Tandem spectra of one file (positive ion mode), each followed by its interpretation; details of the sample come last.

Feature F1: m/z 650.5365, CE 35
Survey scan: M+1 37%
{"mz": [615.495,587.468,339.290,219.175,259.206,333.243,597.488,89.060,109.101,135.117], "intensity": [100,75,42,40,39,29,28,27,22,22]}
Tentative composition C39H72NO6+. Estimated probability 0.90. Retention time: 5.0 min.
Fragment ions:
  597.488 = C39H65O4+ loss of 2 H2O + NH3
  587.468 = C37H63O5+ loss of C2H9NO
  339.290 = C21H39O3+
  333.243 = C21H33O3+
  259.206 = C18H27O+
  219.175 = C15H23O+
  135.117 = C10H15+
  109.101 = C8H13+

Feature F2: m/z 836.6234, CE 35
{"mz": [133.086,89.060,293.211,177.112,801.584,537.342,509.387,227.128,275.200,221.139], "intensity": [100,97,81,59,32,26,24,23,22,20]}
Precursor loses H2O + NH3 to 801.584. Small ions: 133.086 C6H13O3+, 89.060 C4H9O2+. Often a marker: 133.086 (polyethylene glycol unit), 89.060 (polyethylene glycol unit); isomers are possible. The spectrum may be mixed. Retention time: 5.0 min.

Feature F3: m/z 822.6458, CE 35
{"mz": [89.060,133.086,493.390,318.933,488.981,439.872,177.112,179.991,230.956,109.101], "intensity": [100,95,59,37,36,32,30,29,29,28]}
Small ions: 133.086 C6H13O3+, 109.101 C8H13+, 89.060 C4H9O2+. Often a marker: 133.086 (polyethylene glycol unit), 89.060 (polyethylene glycol unit); isomers are possible. The spectrum may be mixed. Retention time: 5.0 min.

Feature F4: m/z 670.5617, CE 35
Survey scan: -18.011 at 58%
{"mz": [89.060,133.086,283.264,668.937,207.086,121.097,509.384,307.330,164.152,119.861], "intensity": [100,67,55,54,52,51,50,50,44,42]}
Tentative composition C39H76NO7+. Some main peaks are unassigned, so the spectrum may be mixed. Retention time: 5.1 min.

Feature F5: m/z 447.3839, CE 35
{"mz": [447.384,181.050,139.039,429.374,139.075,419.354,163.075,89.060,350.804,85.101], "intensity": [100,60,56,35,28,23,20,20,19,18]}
Tentative composition C29H51O3+. A better scan would help confirm this. Estimated probability 0.88. The spectrum may be mixed. Retention time: 5.0 min.
Ranked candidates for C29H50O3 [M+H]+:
  Tocopherylquinone, CC1=C(C)C(=O)C(CCC(C)(O)CCCC(C)CCCC(C)CCCC(C)C)=C(C)C1=O (26%)
  CCCCCCCCCCCCCCCCC(C)(O)CCC1=C(C)C(=O)C(C)=C(C)C1=O (4%)
  other (70%)
Fragment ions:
  447.384 = precursor
  429.374 = C29H49O2+ loss of H2O
  163.075 = C10H11O2+
  139.075 = C8H11O2+
  139.039 = C7H7O3+
  85.101 = C6H13+

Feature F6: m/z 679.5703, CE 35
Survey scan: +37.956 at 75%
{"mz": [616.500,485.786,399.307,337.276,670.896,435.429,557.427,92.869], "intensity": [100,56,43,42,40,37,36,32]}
Tentative composition C41H76NO6+. What was isolated is the M+1 isotope of that ion. Retention time: 5.0 min.

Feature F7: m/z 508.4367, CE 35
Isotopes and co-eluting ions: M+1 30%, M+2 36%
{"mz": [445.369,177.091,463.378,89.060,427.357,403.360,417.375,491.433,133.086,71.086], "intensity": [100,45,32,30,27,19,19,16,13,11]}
Tentative composition C31H58NO4+. Estimated probability 0.51. Retention time: 5.0 min.
Fragment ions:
  491.433 = C31H57NO3+•
  463.378 = C29H51O4+ loss of C2H7N
  445.369 = C29H49O3+ loss of C2H9NO
  427.357 = C29H47O2+ loss of C2H11NO2
  177.091 = C11H13O2+
  71.086 = C5H11+

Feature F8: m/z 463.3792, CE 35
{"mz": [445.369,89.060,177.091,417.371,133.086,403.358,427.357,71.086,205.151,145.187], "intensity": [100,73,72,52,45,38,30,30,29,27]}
Tentative composition C29H51O4+. Estimated probability 0.84. The spectrum may be mixed. Retention time: 5.1 min.
Ranked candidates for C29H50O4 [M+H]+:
  Alpha-Tocospiro A, CC(=O)C1(O)C(C)=C(C)C(=O)C12CCC(C)(CCCC(C)CCCC(C)CCCC(C)C)O2 (19%)
  CC(=O)C12OC(C)(CCCC(C)CCCC(C)CCCC(C)C)CCC1(O)C(=O)C(C)=C2C (10%)
  other (71%)
Fragment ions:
  445.369 = C29H49O3+ loss of H2O
  427.357 = C29H47O2+ loss of 2 H2O
  417.371 = C28H49O2+ loss of CH2O2
  403.358 = C27H47O2+ loss of C2H4O2
  177.091 = C11H13O2+
  71.086 = C5H11+

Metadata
Organism or sample type: Homo sapiens
Mass spectrometer: Obitrap ID-X Tribrid
This injection: decomposition stage: Fresh; method: reversed-phase C18, positive ESI, lipidomics; time: 2-10 days (fresh, pre-placement); clinical group: deceased body donor; material: tibial bone
Dataset: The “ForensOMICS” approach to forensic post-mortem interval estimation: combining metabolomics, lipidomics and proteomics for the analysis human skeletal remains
